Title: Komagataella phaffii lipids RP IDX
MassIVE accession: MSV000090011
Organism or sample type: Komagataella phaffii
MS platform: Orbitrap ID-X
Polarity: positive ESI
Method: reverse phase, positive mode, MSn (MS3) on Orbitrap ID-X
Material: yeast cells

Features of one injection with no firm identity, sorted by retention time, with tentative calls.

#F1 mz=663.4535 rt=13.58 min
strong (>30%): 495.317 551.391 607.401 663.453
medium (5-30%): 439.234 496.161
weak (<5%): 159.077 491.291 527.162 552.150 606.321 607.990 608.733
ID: The ion is C42H64O4P+. A better scan would help confirm this.

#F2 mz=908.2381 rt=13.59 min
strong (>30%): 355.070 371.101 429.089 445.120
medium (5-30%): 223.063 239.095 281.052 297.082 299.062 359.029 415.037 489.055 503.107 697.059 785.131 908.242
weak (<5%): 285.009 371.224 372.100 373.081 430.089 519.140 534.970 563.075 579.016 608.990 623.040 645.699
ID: Likely siloxane background ion. Estimated probability 0.95.

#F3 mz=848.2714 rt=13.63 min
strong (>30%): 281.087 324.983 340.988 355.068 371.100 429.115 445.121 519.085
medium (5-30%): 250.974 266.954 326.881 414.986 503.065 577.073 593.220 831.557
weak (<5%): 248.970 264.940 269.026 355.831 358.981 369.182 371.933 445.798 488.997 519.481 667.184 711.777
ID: Likely siloxane background ion. A better scan would help confirm this. Estimated probability 0.93.

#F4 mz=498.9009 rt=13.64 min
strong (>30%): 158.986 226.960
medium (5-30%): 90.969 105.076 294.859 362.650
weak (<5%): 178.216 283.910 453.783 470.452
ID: Likely inorganic or metal-containing ion. Estimated probability 0.65.

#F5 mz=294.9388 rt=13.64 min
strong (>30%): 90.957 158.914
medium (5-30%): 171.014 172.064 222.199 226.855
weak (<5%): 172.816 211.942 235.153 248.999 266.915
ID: Likely inorganic or metal-containing ion. Estimated probability 0.80.

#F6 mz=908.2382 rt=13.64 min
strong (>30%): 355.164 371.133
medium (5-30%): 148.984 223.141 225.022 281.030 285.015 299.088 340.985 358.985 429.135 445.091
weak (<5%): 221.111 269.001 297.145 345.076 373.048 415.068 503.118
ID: Likely siloxane background ion. A better scan would help confirm this. Estimated probability 0.93.

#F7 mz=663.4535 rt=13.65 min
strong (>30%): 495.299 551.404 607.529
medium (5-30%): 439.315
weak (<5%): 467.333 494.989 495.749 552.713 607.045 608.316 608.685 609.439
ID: The ion is C42H64O4P+. A better scan would help confirm this.

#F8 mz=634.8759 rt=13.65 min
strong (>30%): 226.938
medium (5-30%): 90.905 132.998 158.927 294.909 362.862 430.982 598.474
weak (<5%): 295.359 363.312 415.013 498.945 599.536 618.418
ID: Likely inorganic or metal-containing ion. Estimated probability 0.65.

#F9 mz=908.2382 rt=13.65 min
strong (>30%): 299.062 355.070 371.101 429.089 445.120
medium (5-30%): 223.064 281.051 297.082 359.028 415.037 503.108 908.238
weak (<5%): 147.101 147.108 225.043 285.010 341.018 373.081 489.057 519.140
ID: Likely siloxane background ion. Estimated probability 0.95.

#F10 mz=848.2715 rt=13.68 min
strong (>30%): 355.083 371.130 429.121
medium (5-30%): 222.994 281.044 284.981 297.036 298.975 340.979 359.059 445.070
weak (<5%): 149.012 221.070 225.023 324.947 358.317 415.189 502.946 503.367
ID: Likely siloxane background ion. A better scan would help confirm this. Estimated probability 0.93.

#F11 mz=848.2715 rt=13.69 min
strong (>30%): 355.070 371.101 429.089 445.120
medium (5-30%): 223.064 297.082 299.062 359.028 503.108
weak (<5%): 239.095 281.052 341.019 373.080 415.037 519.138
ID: Likely siloxane background ion. Estimated probability 0.95.

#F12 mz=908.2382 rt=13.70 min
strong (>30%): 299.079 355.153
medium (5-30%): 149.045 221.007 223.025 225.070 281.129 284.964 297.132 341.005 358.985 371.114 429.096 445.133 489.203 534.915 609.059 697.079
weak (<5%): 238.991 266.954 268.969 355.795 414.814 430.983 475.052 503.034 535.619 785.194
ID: Likely siloxane background ion. A better scan would help confirm this. Estimated probability 0.93.

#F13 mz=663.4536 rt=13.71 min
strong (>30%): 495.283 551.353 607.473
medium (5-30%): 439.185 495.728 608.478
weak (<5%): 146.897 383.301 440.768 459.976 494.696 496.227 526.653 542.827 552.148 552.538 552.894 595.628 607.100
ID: The ion is C42H64O4P+. A better scan would help confirm this. Some main peaks are unassigned, so the spectrum may be mixed.

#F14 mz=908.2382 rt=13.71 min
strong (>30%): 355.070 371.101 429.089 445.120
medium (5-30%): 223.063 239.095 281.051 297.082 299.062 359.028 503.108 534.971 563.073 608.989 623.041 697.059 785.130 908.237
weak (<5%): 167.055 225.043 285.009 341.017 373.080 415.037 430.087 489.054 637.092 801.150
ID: Likely siloxane background ion. Estimated probability 0.95.

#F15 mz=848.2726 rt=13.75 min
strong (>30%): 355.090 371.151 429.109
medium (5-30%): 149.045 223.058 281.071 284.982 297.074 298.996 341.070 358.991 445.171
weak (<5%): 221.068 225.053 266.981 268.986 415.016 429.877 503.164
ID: Likely siloxane background ion. A better scan would help confirm this. Estimated probability 0.93.

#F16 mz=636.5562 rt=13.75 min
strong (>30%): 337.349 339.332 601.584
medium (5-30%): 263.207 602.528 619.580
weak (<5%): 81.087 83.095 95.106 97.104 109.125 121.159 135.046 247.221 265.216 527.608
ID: The ion is C39H74NO5+. A better scan would help confirm this. Some main peaks are unassigned, so the spectrum may be mixed.

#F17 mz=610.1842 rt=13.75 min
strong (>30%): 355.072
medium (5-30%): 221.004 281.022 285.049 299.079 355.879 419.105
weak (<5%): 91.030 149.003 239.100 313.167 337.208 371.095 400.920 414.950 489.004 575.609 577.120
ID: Likely siloxane background ion. A better scan would help confirm this. Estimated probability 0.93.

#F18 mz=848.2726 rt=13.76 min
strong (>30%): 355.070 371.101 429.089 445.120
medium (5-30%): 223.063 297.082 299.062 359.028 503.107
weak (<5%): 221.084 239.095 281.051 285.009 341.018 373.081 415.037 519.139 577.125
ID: Likely siloxane background ion. Estimated probability 0.95.

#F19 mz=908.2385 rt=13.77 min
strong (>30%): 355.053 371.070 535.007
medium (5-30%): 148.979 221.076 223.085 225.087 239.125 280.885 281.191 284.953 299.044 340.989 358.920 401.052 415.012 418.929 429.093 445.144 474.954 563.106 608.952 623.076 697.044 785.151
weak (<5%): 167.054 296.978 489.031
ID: Likely siloxane background ion. A better scan would help confirm this. Estimated probability 0.93.
